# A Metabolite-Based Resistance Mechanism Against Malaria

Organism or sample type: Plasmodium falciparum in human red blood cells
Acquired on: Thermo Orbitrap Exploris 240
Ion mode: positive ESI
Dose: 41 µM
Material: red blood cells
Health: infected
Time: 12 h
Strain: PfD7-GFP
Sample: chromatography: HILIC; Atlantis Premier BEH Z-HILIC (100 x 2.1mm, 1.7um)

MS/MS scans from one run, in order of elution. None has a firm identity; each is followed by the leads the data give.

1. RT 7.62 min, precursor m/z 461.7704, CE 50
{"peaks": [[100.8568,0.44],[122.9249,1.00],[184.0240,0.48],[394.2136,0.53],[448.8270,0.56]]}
Likely inorganic or metal-containing ion.

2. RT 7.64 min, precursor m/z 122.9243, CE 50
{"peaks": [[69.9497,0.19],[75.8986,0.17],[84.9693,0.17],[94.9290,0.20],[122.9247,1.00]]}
Likely inorganic or metal-containing ion.

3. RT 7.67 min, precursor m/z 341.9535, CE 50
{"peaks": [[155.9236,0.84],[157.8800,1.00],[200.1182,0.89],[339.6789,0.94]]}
Likely inorganic or metal-containing ion.

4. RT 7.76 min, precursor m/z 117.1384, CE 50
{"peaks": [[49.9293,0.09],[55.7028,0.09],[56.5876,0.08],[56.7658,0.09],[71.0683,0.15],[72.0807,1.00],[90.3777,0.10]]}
Likely formula C6H16N2 ([M+H]+, ion C6H17N2+). Class: Organonitrogen compounds.
Annotated peaks: 72.0807 = C4H10N+
Possible structures for C6H16N2 [M+H]+ (probability): Tetramethylethylenediamine, CN(C)CCN(C)C (40%) | N,N'-Diethylethylenediamine, CCNCCNCC (21%) | not listed (39%)

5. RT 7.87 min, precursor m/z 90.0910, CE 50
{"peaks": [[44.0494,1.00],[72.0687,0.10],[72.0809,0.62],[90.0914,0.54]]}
Likely formula C4H11NO ([M+H]+, ion C4H12NO+). The spectrum may be mixed.
Annotated peaks: 90.0914 = C4H12NO+ (precursor) | 72.0809 = C4H10N+ | 44.0494 = C2H6N+
Possible structures for C4H11NO [M+H]+ (probability): Dimethylethanolamine, CN(C)CCO (41%) | 2-(ethylamino)ethanol, CCNCCO (5%) | not listed (54%)

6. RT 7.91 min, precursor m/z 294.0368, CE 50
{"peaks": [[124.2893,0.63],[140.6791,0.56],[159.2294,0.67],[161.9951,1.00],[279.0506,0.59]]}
The ion is C11H13KNO6+. This ion alone may not settle the call. Some main peaks are unassigned, so the spectrum may be mixed.

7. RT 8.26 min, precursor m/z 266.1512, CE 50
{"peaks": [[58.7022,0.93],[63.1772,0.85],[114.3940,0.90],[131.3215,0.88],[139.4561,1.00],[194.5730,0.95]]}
Tentative composition C13H25KNO2+. This ion alone may not settle the call. Some main peaks are unassigned, so the spectrum may be mixed.

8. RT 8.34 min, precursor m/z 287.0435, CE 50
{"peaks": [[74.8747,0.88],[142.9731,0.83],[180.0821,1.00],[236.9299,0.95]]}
Likely inorganic or metal-containing ion.
